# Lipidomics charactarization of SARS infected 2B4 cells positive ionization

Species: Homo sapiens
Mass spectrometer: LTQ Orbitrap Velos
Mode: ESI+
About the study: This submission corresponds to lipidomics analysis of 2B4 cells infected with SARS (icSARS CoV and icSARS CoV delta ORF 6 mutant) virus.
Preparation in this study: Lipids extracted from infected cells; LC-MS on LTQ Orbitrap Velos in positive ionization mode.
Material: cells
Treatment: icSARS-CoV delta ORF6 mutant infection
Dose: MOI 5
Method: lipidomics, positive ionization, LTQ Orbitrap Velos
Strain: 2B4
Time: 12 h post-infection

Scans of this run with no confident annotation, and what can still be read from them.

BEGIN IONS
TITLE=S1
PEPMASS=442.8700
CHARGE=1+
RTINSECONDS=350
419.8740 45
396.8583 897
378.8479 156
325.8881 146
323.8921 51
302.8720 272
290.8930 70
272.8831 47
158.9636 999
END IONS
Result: Likely inorganic or metal-containing ion. (p = 0.80)

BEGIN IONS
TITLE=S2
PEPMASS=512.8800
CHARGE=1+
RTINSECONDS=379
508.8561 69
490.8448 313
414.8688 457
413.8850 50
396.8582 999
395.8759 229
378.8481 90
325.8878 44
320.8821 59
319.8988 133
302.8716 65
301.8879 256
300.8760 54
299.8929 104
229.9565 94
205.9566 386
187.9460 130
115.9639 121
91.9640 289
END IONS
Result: Likely inorganic or metal-containing ion. (p = 0.80)

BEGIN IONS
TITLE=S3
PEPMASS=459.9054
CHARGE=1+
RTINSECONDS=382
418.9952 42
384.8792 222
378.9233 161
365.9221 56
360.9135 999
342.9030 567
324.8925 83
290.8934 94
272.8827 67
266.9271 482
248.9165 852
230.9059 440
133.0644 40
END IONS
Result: Likely inorganic or metal-containing ion. (p = 0.80)

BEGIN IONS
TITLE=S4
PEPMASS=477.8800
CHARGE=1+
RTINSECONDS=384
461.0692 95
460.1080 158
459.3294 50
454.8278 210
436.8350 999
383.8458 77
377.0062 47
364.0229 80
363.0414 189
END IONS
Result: Likely inorganic or metal-containing ion. A better scan would help confirm this. (p = 0.78)

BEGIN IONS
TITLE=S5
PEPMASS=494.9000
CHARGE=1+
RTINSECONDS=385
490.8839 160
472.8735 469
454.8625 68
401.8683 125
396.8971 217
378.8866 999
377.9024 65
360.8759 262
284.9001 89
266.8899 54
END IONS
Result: Likely inorganic or metal-containing ion. (p = 0.80)

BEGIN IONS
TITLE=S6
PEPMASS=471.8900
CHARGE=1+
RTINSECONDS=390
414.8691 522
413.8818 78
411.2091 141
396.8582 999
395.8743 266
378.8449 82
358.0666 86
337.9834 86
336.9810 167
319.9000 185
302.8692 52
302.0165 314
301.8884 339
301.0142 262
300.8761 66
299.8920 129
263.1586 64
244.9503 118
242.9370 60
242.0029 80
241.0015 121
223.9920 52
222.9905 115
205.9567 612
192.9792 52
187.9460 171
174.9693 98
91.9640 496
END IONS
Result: Likely inorganic or metal-containing ion. (p = 0.80)

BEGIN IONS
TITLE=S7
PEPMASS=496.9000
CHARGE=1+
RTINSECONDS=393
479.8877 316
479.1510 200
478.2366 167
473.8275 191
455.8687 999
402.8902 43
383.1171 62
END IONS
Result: Likely inorganic or metal-containing ion. A better scan would help confirm this. (p = 0.78)

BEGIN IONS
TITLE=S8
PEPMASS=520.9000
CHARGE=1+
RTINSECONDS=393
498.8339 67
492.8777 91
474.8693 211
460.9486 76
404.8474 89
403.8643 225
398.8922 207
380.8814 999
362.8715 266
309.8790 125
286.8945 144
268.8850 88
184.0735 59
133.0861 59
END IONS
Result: Likely inorganic or metal-containing ion. (p = 0.80)

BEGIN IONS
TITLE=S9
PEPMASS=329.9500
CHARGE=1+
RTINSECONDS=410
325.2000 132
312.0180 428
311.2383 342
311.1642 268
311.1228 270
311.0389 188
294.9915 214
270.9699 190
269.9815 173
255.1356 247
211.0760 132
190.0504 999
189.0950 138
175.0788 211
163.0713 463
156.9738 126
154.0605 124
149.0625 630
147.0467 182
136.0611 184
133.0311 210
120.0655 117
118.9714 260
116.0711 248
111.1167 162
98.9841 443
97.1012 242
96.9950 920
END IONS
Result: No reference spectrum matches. Formula: undetermined. Small ions: 120.0655 C4H10NO3+, 116.0711 C5H10NO2+, 111.1167 C8H15+, 97.1012 C7H13+.

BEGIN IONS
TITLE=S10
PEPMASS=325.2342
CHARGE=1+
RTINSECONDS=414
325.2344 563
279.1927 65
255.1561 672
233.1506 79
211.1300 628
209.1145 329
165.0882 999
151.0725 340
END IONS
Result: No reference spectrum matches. Ranked ion formulas (unconfirmed): C17H34NaO4+ 0.08.

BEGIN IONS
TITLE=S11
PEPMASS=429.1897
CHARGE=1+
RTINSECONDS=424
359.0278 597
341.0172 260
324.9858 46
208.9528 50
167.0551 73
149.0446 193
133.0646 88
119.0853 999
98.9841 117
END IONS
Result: Likely metal adduct ion. (p = 0.97)

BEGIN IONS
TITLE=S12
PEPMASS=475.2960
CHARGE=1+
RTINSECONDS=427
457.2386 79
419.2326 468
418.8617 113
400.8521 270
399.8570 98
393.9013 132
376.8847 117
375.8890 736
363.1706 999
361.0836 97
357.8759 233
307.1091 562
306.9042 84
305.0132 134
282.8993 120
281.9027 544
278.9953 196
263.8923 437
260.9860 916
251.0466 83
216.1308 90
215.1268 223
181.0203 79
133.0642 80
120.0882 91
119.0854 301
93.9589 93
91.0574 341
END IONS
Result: Likely formula C28H43O4P ([M+H]+, ion C28H44O4P+). Much of the strong signal is not assigned to this ion.

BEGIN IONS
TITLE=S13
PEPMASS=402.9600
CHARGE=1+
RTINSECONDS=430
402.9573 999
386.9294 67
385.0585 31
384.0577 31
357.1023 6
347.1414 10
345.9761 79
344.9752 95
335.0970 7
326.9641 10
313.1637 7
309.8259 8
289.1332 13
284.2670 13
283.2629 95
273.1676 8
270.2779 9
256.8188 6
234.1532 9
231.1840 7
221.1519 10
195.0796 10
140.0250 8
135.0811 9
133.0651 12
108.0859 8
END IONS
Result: Likely inorganic or metal-containing ion. A better scan would help confirm this. (p = 0.62)

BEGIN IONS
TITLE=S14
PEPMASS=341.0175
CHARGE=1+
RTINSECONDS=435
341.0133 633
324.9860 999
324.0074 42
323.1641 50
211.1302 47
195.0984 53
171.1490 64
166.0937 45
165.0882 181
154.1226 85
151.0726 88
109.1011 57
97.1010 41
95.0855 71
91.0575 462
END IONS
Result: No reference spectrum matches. Formula: undetermined. Small ions: 109.1011 C8H13+, 95.0855 C7H11+.

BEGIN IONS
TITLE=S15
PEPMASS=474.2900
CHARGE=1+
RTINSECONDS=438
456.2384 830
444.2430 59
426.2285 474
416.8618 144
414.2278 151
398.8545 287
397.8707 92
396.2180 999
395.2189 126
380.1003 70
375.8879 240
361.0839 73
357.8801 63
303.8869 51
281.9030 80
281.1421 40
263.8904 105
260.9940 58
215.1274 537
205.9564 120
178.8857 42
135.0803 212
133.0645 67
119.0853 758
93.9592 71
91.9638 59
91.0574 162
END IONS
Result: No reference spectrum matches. Formula: undetermined. Small ions: 135.0803 C9H11O+, 119.0853 C9H11+.

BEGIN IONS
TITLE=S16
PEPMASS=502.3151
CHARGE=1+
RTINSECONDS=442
485.1163 385
413.0657 170
394.4771 202
384.7507 172
361.2690 292
359.2083 417 C21H29NO4+•
354.2555 198 C24H34O2+•
354.2290 171 C19H32NO5+
299.7354 196
291.2319 592 C19H31O2+
252.1656 210
251.1616 299
221.1485 318
209.1164 284 C12H17O3+
197.8739 200
165.0910 419 C10H13O2+
158.9640 256
133.0855 999
133.0650 574 C9H9O+
129.1016 158
129.0941 208
127.1128 181
121.0655 202 C8H9O+
121.0284 847 C7H5O2+
119.0858 564 C9H11+
END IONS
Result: Best ion formula, uncertain: C29H44NO6+. (p = 0.55)

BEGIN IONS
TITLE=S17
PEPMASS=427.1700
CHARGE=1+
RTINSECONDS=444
427.1739 759 C22H28NaO7+ (precursor)
337.2334 46
313.1815 62
312.1776 205
281.1163 149 C18H17O3+
277.1058 51
263.1060 162
252.1209 67
245.1512 47 C14H22NaO2+
237.1262 106 C17H17O+
235.1119 59 C17H15O+
163.0724 119 C8H12NaO2+
163.0389 51 C9H7O3+
158.9643 42
151.0733 71 C7H12NaO2+
149.0594 637 C9H9O2+
147.0438 622 C9H7O2+
135.0802 359 C9H11O+
133.0645 999 C9H9O+
131.0489 672 C9H7O+
129.0544 390 C6H9O3+
119.0853 425 C9H11+
119.0490 316 C8H7O+
111.0439 238 C6H7O2+
107.0853 78 C8H11+
105.0699 73 C8H9+
99.0439 43 C5H7O2+
END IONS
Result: Best ion formula, uncertain: C22H28NaO7+. A better scan would help confirm this. (p = 0.59)

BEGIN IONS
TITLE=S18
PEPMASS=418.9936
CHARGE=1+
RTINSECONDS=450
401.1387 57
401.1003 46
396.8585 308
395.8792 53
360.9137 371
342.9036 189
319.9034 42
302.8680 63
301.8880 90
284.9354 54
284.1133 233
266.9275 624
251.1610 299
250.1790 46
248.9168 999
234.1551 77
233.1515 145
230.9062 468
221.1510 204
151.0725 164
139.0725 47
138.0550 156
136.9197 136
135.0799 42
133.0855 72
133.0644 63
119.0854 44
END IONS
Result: Likely inorganic or metal-containing ion. (p = 0.80)

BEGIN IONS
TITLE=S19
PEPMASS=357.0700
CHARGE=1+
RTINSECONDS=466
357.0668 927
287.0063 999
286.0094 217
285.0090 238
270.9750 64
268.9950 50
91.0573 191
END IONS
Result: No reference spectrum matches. Ranked ion formulas (unconfirmed): C18H14FN2O3S+ 0.12.
